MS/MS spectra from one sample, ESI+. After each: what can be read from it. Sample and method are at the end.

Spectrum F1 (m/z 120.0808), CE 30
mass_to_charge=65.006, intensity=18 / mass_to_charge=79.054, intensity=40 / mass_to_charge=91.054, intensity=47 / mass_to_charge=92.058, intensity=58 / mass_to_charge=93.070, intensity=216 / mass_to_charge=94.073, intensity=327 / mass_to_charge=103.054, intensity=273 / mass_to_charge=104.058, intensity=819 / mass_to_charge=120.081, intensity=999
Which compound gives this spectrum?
Ion formula C8H10N+; adduct and structure open. May be an in-source fragment. It comes off at 2.0 min.

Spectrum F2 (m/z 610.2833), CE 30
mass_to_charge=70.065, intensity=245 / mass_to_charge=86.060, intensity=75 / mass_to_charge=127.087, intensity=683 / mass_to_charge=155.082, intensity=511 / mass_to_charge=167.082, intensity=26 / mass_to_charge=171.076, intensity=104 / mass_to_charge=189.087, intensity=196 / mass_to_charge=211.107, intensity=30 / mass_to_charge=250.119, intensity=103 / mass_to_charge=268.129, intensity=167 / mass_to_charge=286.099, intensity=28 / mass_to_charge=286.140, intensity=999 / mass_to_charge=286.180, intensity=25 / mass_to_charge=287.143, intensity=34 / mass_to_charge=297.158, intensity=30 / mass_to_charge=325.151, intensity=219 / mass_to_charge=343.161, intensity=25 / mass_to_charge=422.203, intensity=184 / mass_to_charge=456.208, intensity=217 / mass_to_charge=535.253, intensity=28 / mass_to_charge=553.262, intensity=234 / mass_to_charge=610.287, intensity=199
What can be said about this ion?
[M+H]+ of C26H39N7O10; a weak lead is NCC(=O)N1CCCC1C(=O)N1CC(O)CC1C(=O)NCC(=O)N1CCCC1C(=O)N1CC(O)CC1C(=O)NCC(=O)O or something close to it. It comes off at 2.0 min.
Peaks:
  70.065 C4H8N+
  86.060 C4H8NO+
  127.087 C6H11N2O+
  155.082 C7H11N2O2+
  171.076 C7H11N2O3+
  189.087 C7H13N2O4+
  250.119 C12H16N3O3+
  268.129 C12H18N3O4+
  286.140 C12H20N3O5+
  325.151 C14H21N4O5+
  456.208 C19H30N5O8+ loss of C7H10N2O2
  553.262 C24H37N6O9+ loss of C2H3NO
  610.287 precursor
Possible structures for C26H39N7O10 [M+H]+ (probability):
  NCC(=O)N1CCCC1C(=O)N1CC(O)CC1C(=O)NCC(=O)N1CCCC1C(=O)N1CC(O)CC1C(=O)NCC(=O)O: 0.61
  something else: 0.39

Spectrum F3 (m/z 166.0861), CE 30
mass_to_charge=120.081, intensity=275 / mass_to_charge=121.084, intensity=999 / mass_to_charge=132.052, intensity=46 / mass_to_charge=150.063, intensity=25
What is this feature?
Ion formula C9H12NO2+; adduct and structure open. May be an in-source fragment. Much of the strong signal is not assigned to this ion. It comes off at 2.1 min.

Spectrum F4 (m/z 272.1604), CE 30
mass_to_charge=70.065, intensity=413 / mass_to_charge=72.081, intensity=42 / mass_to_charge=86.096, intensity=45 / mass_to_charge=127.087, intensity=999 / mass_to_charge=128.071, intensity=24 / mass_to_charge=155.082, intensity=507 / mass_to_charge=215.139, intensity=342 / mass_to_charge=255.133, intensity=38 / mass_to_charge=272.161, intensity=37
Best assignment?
[M+H]+ of C12H21N3O4; a weak lead is Gly-Pro-Val, CC(C)C(NC(=O)C1CCCN1C(=O)CN)C(=O)O or something close to it. Likely class: Polypeptides. It comes off at 2.1 min.
Peaks:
  70.065 C4H8N+
  72.081 C4H10N+
  86.096 C5H12N+ loss of C7H10N2O4
  127.087 C6H11N2O+ loss of C6H11NO3
  155.082 C7H11N2O2+ loss of C5H11NO2
  215.139 C10H19N2O3+ loss of C2H3NO
  272.161 precursor
Possible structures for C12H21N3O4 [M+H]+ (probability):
  Gly-Pro-Val, CC(C)C(NC(=O)C1CCCN1C(=O)CN)C(=O)O: 0.68
  something else: 0.32

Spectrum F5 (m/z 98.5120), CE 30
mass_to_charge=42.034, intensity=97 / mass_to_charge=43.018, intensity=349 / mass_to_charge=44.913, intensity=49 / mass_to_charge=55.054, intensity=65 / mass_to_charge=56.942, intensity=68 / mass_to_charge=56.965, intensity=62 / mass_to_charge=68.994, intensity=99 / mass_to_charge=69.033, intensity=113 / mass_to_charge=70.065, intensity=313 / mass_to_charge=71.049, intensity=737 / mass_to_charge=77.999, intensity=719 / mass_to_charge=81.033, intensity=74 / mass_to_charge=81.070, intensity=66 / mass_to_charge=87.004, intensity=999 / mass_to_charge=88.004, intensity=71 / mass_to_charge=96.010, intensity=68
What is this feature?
No confident formula. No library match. It comes off at 2.1 min.

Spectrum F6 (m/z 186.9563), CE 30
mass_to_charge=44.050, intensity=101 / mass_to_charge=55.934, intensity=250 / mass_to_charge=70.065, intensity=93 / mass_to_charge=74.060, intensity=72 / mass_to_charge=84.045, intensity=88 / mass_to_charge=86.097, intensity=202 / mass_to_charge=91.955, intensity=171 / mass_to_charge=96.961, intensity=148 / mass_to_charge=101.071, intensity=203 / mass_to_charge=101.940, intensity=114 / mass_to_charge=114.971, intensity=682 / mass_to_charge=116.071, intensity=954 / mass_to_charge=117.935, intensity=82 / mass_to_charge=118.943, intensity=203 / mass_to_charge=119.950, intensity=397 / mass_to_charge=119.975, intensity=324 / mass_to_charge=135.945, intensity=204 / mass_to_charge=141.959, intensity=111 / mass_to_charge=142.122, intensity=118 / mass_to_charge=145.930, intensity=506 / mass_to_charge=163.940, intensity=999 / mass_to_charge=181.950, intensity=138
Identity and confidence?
Reads as inorganic or metal-containing ion. It comes off at 2.1 min.

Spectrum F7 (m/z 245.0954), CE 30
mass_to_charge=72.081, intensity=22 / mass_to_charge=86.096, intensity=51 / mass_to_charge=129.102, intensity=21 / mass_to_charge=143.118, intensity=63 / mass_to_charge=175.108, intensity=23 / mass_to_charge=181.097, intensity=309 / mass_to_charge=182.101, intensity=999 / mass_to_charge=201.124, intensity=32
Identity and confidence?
Ion formula C10H17N2O3S+; adduct and structure open. This scan alone may not settle the call. It comes off at 2.1 min.

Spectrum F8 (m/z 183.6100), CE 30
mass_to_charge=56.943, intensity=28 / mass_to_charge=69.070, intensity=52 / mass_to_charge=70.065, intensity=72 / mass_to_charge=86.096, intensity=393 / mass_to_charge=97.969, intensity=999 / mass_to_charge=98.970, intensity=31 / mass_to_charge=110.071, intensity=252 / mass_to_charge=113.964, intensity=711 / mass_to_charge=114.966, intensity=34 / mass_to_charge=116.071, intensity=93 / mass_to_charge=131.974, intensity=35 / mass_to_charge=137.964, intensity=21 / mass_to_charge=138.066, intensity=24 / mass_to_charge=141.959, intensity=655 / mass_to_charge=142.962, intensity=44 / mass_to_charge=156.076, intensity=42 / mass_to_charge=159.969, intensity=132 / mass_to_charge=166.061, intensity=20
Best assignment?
Reads as multiply charged ion. Another ion of the same compound would help confirm this. The spectrum may be mixed. It comes off at 2.1 min.

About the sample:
Source: Lacticaseibacillus casei
Instrument: Thermo Orbitrap Exploris 120
Sample: dose: 1.5 mM; treatment: hydrogen peroxide oxidative stress; time: 2 hours; material: bacterial cells; medium: MRS; genotype: wild type; method: positive ion mode, reversed phase
Dataset: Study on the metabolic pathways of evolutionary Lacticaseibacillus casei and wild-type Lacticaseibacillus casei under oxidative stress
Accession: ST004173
